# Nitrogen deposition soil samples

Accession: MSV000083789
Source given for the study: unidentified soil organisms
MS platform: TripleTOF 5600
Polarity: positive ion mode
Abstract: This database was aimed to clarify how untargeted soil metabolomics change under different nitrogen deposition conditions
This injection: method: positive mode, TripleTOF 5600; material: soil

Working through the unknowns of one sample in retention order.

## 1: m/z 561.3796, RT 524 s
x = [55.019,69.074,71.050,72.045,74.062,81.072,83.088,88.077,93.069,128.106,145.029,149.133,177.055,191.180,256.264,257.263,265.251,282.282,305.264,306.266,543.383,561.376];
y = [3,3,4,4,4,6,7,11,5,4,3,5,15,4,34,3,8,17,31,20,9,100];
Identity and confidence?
Ion formula probably C33H53O7+. Another ion of the same compound would help confirm this.

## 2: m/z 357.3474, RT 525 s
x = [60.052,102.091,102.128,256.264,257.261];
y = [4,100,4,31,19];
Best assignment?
Ion formula probably C21H45N2O2+. Estimated probability 0.61.
Assigned peaks: m/z 257.261 C15H33N2O+; m/z 256.264 C16H34NO+; m/z 102.091 C5H12NO+
Chance of each structure for C21H44N2O2 [M+H]+: N-[1-(2-hydroxyethylamino)propyl]hexadecanamide, CCCCCCCCCCCCCCCC(=O)NC(CC)NCCO (23%); not listed (77%)

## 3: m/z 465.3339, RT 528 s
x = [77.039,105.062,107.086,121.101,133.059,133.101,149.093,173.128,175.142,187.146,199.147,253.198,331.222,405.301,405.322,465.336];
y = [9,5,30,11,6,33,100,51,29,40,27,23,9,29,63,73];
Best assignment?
Small ions: 107.086 C8H11+, 77.039 C6H5+. Tentative formulas, best first: C26H45N2O5+ 0.27.
